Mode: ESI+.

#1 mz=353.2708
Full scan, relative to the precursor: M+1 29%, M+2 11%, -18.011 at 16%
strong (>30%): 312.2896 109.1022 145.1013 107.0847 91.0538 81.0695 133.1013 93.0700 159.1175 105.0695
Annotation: By mass alone: 145.1013 C11H13+, 133.1013 C10H13+, 109.1022 C8H13+, 105.0695 C8H9+, 93.0700 C7H9+, 91.0538 C7H7+, 81.0695 C6H9+. Formula: undetermined. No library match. Retention 353 s.

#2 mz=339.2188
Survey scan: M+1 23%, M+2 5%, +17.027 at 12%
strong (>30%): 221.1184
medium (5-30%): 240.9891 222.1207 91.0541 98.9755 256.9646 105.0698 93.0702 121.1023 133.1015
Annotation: Best ion formula, uncertain: C19H31O5+. (p = 0.68). Retention 362 s.
Peak assignments: 91.0541: C7H7+ | 93.0702: C7H9+ | 105.0698: C8H9+ | 121.1023: C9H13+ | 133.1015: C10H13+ | 221.1184: C13H17O3+

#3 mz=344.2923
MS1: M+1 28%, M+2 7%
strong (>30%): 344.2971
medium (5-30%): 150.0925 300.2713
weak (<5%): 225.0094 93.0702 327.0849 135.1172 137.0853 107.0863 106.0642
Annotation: By mass alone: 135.1172 C10H15+, 107.0863 C8H11+, 93.0702 C7H9+. Formula: undetermined. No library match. Retention 364 s.

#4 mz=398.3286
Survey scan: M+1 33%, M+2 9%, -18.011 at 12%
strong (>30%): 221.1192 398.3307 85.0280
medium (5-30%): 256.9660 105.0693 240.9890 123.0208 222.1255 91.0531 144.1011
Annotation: Best ion formula, uncertain: C23H44NO4+. This spectrum alone may not be enough to confirm it. Retention 357 s.

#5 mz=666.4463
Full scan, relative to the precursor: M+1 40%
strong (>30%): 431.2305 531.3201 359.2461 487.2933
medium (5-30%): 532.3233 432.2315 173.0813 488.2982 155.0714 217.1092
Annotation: By mass alone: 155.0714 C8H11O3+. Formula: undetermined. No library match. Retention 353 s.

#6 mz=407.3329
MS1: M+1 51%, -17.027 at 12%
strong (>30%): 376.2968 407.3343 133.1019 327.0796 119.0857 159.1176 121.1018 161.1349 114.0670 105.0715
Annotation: Best ion formula, uncertain: C29H43O+. Another ion of the same compound would help confirm this. Retention 350 s.

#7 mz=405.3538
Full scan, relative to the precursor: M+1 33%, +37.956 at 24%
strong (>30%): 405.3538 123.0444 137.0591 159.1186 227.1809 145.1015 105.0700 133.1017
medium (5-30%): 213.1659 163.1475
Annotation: Best ion formula, uncertain: C30H45+. Retention 359 s.

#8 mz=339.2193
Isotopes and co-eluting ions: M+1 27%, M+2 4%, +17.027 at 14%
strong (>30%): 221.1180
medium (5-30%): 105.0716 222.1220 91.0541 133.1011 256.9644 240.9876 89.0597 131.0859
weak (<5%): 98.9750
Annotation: Best ion formula, uncertain: C19H31O5+. (p = 0.68). Retention 360 s.
Peak assignments: 91.0541: C7H7+ | 131.0859: C10H11+ | 133.1011: C10H13+ | 221.1180: C13H17O3+

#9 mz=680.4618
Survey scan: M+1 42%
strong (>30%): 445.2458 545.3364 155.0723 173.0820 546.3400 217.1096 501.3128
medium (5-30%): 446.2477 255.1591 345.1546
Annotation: Formula: undetermined. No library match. Retention 360 s.

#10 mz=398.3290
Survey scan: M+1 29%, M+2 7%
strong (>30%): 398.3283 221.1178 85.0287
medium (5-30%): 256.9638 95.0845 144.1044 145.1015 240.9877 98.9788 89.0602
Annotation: Best ion formula, uncertain: C23H44NO4+. This spectrum alone may not be enough to confirm it. Retention 359 s.

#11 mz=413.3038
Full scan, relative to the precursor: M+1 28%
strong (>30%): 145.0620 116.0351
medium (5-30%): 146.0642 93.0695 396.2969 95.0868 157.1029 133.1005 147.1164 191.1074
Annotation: By mass alone: 116.0351 C4H6NO3+, 95.0868 C7H11+, 93.0695 C7H9+. Formula: undetermined. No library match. Retention 354 s.

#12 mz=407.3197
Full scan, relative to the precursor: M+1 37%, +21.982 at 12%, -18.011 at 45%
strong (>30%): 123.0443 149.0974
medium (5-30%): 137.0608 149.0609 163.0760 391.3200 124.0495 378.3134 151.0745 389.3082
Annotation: By mass alone: 149.0974 C10H13O+. Formula: undetermined. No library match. Retention 365 s.

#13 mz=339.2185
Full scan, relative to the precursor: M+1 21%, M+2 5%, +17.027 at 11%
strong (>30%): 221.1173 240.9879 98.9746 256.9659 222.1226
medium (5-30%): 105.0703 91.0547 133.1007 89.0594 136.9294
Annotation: Best ion formula, uncertain: C19H31O5+. This spectrum alone may not be enough to confirm it. Retention 364 s.

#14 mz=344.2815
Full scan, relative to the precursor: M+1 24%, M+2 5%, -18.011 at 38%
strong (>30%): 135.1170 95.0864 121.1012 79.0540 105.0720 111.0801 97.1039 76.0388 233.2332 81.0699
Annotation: The ion is C19H38NO4+. Retention 359 s.

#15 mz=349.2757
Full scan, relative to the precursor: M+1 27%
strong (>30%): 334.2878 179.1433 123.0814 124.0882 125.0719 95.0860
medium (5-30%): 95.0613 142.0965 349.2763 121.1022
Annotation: Best ion formula, uncertain: C22H37O3+. Retention 364 s.

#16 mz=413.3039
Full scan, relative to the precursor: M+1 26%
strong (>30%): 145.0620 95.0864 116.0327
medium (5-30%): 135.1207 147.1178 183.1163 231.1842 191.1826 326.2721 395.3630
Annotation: Best ion formula, uncertain: C22H41N2O5+. This spectrum alone may not be enough to confirm it. (p = 0.57). Retention 357 s.
Peak assignments: 95.0864: C7H11+ | 145.0620: C5H9N2O3+ | 147.1178: C11H15+ | 183.1163: C14H15+

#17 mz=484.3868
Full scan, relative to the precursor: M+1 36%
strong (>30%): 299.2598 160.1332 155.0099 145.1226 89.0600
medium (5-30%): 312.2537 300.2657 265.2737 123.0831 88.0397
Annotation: By mass alone: 89.0600 C4H9O2+, 88.0397 C3H6NO2+. Formula: undetermined. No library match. Retention 352 s.

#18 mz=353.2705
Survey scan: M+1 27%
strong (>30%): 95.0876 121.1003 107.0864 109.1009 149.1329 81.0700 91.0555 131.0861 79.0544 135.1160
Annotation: The ion is C21H37O4+. Retention 350 s.

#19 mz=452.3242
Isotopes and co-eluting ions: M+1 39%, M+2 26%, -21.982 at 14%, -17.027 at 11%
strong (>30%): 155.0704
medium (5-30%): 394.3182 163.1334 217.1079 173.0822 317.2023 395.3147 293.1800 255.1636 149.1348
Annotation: Best ion formula, uncertain: C22H46NO8+. (p = 0.58). Retention 354 s.
Peak assignments: 155.0704: C8H11O3+ | 163.1334: C8H19O3+ | 173.0822: C8H13O4+ | 217.1079: C10H17O5+ | 394.3182: C20H44NO6+

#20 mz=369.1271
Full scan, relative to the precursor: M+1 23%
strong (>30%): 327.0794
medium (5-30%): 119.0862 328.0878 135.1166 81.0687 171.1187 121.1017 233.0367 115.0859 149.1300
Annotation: Likely 2-Isopropylphenyl diphenyl phosphate, CC(C)c1ccccc1OP(=O)(Oc1ccccc1)Oc1ccccc1 or a close isomer (C21H21O4P, [M+H]+). (p = 0.75). Retention 355 s.
Peak assignments: 119.0862: C9H11+ | 121.1017: C9H13+ | 135.1166: C10H15+ | 233.0367: C12H10O3P+ | 327.0794: C18H16O4P+ | 328.0878: C18H17O4P+•
Candidates for C21H21O4P [M+H]+, with the chance of each: 0.43 2-Isopropylphenyl diphenyl phosphate, CC(C)c1ccccc1OP(=O)(Oc1ccccc1)Oc1ccccc1 | 0.12 diphenyl (4-propan-2-ylphenyl) phosphate, CC(C)c1ccc(OP(=O)(Oc2ccccc2)Oc2ccccc2)cc1 | 0.06 diphenyl (3-propan-2-ylphenyl) phosphate, CC(C)c1cccc(OP(=O)(Oc2ccccc2)Oc2ccccc2)c1 | 0.39 something else

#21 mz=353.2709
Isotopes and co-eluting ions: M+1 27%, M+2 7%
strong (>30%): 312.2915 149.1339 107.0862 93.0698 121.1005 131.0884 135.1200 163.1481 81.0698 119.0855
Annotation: C21H37O4+; most likely C21H36O4 as [M+H]+. No structure assigned. Retention 351 s.

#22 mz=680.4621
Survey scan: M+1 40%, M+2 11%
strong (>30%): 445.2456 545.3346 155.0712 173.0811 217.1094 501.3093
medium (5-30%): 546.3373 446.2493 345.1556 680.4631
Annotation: By mass alone: 155.0712 C8H11O3+. Formula: undetermined. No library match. Retention 357 s.

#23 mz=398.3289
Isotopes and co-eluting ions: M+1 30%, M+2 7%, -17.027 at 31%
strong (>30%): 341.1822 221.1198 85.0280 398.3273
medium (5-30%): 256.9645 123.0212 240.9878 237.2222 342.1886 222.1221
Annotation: By mass alone: 85.0280 C4H5O2+. Formula: undetermined. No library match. Retention 361 s.

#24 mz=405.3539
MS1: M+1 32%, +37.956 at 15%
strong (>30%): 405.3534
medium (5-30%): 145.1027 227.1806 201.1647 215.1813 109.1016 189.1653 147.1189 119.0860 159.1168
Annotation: The ion is C30H45+. A better scan would help confirm this. (p = 0.96). Retention 355 s.
Peak assignments: 109.1016: C8H13+ | 119.0860: C9H11+ | 145.1027: C11H13+ | 159.1168: C12H15+ | 189.1653: C14H21+ | 201.1647: C15H21+ | 215.1813: C16H23+ | 227.1806: C17H23+ | 405.3534: C30H45+ precursor

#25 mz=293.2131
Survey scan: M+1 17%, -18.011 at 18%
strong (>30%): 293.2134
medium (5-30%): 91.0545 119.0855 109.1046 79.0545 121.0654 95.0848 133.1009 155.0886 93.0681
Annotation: By mass alone: 119.0855 C9H11+, 91.0545 C7H7+, 79.0545 C6H7+. Formula: undetermined. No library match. Retention 349 s.

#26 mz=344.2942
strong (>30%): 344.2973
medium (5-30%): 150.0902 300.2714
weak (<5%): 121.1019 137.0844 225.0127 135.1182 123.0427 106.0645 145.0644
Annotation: By mass alone: 135.1182 C10H15+, 121.1019 C9H13+. Formula: undetermined. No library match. Retention 365 s.

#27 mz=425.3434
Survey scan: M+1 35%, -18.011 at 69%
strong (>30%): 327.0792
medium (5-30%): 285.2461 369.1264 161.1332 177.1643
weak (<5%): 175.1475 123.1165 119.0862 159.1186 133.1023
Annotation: The ion is C29H45O2+. A better scan would help confirm this. Much of the strong signal is not assigned to this ion. Retention 352 s.

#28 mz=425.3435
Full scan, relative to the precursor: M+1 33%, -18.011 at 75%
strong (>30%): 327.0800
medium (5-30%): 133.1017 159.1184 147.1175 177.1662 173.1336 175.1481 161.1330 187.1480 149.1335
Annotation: The ion is C29H45O2+. A better scan would help confirm this. Much of the strong signal is not assigned to this ion. Retention 350 s.

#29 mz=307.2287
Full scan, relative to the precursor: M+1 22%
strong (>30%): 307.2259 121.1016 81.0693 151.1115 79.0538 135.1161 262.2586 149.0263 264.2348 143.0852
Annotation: The ion is C19H31O3+. Retention 348 s.

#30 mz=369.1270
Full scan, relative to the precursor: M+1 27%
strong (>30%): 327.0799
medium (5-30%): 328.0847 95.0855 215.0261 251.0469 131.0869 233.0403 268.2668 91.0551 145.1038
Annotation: C21H22O4P+; most likely C21H21O4P as [M+H]+. No structure assigned. (p = 0.72). Retention 352 s.
Peak assignments: 91.0551: C7H7+ | 95.0855: C7H11+ | 131.0869: C10H11+ | 251.0469: C12H12O4P+ | 327.0799: C18H16O4P+
Candidates for C21H21O4P [M+H]+, with the chance of each: 0.16 2-Isopropylphenyl diphenyl phosphate, CC(C)c1ccccc1OP(=O)(Oc1ccccc1)Oc1ccccc1 | 0.13 diphenyl (4-propan-2-ylphenyl) phosphate, CC(C)c1ccc(OP(=O)(Oc2ccccc2)Oc2ccccc2)cc1 | 0.71 something else

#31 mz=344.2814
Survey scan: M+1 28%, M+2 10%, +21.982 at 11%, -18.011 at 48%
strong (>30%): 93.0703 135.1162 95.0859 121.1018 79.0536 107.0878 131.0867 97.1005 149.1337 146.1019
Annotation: Best ion formula, uncertain: C19H38NO4+. (p = 0.59). Retention 357 s.
Peak assignments: 79.0536: C6H7+ | 93.0703: C7H9+ | 95.0859: C7H11+ | 97.1005: C7H13+ | 121.1018: C9H13+ | 131.0867: C10H11+ | 149.1337: C11H17+

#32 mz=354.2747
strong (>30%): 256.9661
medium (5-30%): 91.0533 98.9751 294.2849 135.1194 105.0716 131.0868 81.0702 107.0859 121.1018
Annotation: Best ion formula, uncertain: C21H37O4+. What was isolated is the M+1 isotope of that ion. Retention 349 s.

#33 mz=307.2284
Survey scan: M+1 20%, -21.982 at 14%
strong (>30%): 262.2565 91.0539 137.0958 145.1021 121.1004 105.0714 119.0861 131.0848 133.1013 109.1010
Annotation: The ion is C19H31O3+. Retention 355 s.

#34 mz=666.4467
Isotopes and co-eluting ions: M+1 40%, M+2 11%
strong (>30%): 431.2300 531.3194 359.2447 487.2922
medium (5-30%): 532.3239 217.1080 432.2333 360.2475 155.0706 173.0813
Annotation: Formula: undetermined. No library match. Retention 352 s.
